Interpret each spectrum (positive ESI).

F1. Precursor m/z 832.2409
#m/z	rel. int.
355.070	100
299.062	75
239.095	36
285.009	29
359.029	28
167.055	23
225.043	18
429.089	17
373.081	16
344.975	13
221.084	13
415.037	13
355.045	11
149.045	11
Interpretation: Reads as siloxane background ion. Retention 9.6 min.

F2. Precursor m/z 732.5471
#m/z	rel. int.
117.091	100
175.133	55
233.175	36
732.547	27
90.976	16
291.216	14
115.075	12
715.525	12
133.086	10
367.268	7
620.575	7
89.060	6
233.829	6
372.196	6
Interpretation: [M+NH4]+ of C36H74O13; best candidate, uncertain: PPG (12), CC(O)COC(C)COC(C)COC(C)COC(C)COC(C)COC(C)COC(C)COC(C)COC(C)COC(C)COC(C)CO. Class: Organooxygen compounds. Retention 9.6 min.
Candidates for C36H74O13 [M+NH4]+, with the chance of each: PPG (12), CC(O)COC(C)COC(C)COC(C)COC(C)COC(C)COC(C)COC(C)COC(C)COC(C)COC(C)COC(C)CO, p=0.65; other, p=0.35

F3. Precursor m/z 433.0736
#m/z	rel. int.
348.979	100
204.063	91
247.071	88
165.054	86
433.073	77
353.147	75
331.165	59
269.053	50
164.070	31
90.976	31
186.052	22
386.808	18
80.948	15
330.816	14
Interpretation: Ranked ion formulas (unconfirmed): C16H21N2O8S2+ (score 0.35, explains 54%). Retention 9.6 min.

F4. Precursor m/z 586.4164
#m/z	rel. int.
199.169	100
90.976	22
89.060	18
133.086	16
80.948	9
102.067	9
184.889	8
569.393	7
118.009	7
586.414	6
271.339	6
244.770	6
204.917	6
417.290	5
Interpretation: Best ion formula, uncertain: C28H60NO11+. This spectrum alone may not be enough to confirm it. Retention 9.6 min.
Candidates for C28H56O11 [M+NH4]+, with the chance of each: CCCCCCCCCC(=O)OCCOCCOCCOCCOCCOCCOCCOCCOCCO, p=0.46; other, p=0.54

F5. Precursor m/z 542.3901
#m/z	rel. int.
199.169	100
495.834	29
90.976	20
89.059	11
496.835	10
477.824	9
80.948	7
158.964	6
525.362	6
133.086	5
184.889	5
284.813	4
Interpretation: Low-mass fragments fit 133.086 C6H13O3+, 89.059 C4H9O2+. Ranked ion formulas (unconfirmed): C26H56NO10+ (score 0.31, explains 36%). Retention 9.6 min.

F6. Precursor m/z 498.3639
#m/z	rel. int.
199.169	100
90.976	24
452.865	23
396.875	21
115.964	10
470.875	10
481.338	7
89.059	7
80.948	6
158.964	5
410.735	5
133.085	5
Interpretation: Low-mass fragments fit 89.059 C4H9O2+. Ranked ion formulas (unconfirmed): C24H52NO9+ (score 0.11, explains 28%). Retention 9.7 min.

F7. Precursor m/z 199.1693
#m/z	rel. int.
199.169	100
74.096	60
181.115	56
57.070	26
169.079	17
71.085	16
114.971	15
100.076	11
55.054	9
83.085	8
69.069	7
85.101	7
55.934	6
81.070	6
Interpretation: Best ion formula, uncertain: C12H23O2+. Retention 9.7 min.

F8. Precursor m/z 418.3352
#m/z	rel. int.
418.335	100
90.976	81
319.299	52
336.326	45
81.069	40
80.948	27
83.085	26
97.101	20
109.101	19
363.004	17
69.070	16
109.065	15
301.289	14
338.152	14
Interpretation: Low-mass fragments fit 97.101 C7H13+, 83.085 C6H11+, 81.069 C6H9+. Retention 9.7 min.

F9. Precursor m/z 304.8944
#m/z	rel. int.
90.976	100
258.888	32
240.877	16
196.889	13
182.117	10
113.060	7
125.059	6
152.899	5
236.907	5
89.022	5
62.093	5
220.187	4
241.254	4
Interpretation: Reads as inorganic or metal-containing ion. Retention 9.7 min.

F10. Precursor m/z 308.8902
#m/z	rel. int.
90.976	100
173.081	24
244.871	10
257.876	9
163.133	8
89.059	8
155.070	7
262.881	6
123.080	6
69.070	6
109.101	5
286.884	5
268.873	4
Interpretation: Low-mass fragments fit 89.059 C4H9O2+, 69.070 C5H9+. Retention 9.7 min.

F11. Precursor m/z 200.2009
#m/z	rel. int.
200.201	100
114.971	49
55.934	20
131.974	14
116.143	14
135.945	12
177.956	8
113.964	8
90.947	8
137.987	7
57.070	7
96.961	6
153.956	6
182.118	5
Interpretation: Likely formula C12H25NO ([M+H]+, ion C12H26NO+). Retention 9.7 min.

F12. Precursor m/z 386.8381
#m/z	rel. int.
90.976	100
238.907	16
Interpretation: Reads as inorganic or metal-containing ion. Retention 9.7 min.

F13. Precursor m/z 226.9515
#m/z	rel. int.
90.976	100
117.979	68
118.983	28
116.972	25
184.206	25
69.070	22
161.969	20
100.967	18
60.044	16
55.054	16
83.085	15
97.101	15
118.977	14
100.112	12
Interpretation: Reads as inorganic or metal-containing ion. Retention 9.8 min.

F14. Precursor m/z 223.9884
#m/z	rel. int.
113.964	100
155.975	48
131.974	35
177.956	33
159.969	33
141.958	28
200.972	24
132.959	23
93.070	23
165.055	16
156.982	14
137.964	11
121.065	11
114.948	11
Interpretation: Reads as inorganic or metal-containing ion. Retention 9.8 min.

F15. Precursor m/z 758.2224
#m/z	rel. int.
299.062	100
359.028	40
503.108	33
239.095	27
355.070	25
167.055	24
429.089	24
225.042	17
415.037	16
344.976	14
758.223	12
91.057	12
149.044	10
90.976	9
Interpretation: Reads as siloxane background ion. Retention 9.8 min.

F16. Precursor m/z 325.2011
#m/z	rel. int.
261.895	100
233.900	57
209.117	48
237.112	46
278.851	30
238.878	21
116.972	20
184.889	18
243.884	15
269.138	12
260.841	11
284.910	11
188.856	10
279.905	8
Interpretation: Precursor loses C4H8 to 269.138. Best ion formula, uncertain: C18H29O5+. A better scan would help confirm this. Some main peaks are unassigned, so the spectrum may be mixed. Retention 9.8 min.

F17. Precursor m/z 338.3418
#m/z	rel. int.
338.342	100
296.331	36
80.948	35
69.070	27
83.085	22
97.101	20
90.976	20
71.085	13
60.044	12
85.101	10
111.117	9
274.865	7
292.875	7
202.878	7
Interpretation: Precursor loses C2H2O to 296.331. Peaks explained: 296.331 C20H42N+, 97.101 C7H13+, 83.085 C6H11+, 71.085 C5H11+, 69.070 C5H9+, 60.044 C2H6NO+. Likely formula C22H43NO ([M+H]+, ion C22H44NO+). Retention 9.8 min.

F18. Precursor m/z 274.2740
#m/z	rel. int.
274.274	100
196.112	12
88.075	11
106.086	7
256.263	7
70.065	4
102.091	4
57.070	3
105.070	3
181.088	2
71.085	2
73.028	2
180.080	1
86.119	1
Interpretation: Precursor loses H2O to 256.263. Composition C16H36NO2+; not identified further. Class: Fatty Acyls. Retention 9.8 min.

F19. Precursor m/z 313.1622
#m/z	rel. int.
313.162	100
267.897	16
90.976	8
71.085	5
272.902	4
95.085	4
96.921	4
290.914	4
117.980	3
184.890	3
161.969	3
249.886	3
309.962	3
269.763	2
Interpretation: Low-mass fragments fit 95.085 C7H11+, 71.085 C5H11+. Retention 9.9 min.

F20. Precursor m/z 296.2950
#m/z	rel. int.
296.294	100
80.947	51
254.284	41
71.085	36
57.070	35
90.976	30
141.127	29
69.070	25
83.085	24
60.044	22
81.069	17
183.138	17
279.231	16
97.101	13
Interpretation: Precursor loses C2H2O to 254.284. Composition C19H38NO+; not identified further. Retention 9.9 min.

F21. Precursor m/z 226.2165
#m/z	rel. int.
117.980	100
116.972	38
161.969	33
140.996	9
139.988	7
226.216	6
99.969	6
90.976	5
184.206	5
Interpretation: Best ion formula, uncertain: C14H28NO+. This spectrum alone may not be enough to confirm it. Some main peaks are unassigned, so the spectrum may be mixed. Retention 9.9 min.

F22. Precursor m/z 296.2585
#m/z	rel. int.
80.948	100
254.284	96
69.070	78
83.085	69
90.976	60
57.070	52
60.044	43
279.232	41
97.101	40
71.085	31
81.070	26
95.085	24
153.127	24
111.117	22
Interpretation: Precursor loses NH3 to 279.232. Composition C18H34NO2+; not identified further. Retention 9.9 min.

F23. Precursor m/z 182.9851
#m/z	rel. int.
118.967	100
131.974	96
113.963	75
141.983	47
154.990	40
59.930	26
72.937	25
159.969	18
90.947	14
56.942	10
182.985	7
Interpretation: Reads as inorganic or metal-containing ion. Retention 9.9 min.

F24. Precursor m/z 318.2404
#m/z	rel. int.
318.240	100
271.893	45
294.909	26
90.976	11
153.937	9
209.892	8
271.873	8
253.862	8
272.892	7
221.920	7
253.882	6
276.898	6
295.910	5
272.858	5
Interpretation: Composition C18H33NNaO2+; not identified further. Another ion of the same compound would help confirm this. Retention 9.9 min.

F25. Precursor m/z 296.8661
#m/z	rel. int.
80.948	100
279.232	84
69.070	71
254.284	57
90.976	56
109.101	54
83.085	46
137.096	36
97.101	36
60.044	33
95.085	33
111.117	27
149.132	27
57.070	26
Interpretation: Low-mass fragments fit 83.085 C6H11+, 69.070 C5H9+, 60.044 C2H6NO+. Retention 10.0 min.

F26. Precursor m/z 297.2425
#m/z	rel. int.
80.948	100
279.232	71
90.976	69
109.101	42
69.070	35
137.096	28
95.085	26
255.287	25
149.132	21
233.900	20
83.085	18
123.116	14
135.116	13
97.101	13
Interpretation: Precursor loses H2O to 279.232. Peaks explained: 279.232 C18H31O2+, 109.101 C8H13+, 69.070 C5H9+. Composition C18H33O3+; not identified further. Retention 10.0 min.

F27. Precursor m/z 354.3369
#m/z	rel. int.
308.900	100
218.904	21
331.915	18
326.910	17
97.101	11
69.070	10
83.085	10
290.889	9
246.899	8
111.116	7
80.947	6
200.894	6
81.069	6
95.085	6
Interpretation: Peaks explained: 111.116 C8H15+, 97.101 C7H13+, 83.085 C6H11+, 69.070 C5H9+. Best ion formula, uncertain: C22H44NO2+. Some main peaks are unassigned, so the spectrum may be mixed. Retention 10.0 min.

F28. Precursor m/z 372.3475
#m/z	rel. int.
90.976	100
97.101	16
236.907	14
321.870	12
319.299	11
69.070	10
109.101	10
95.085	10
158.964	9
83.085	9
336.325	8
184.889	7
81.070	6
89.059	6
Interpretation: Composition C22H46NO3+; not identified further. Some main peaks are unassigned, so the spectrum may be mixed. Retention 10.0 min.

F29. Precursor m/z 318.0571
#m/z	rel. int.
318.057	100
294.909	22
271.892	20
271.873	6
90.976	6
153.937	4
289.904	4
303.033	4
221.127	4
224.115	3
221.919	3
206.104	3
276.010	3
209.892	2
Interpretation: Reads as inorganic or metal-containing ion. Retention 10.0 min.

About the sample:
MS platform: Orbitrap Fusion Lumos
Study design: Interlaboratory comparison of LC-MS analysis of marine dissolved organic matter and algal (Synechococcus) extracts. Samples are algal extract (A), marine DOM matrix (M) and mixtures of the two at different ratios, run in replicates alongside blanks and a QC mix.
Run type: blank
Method: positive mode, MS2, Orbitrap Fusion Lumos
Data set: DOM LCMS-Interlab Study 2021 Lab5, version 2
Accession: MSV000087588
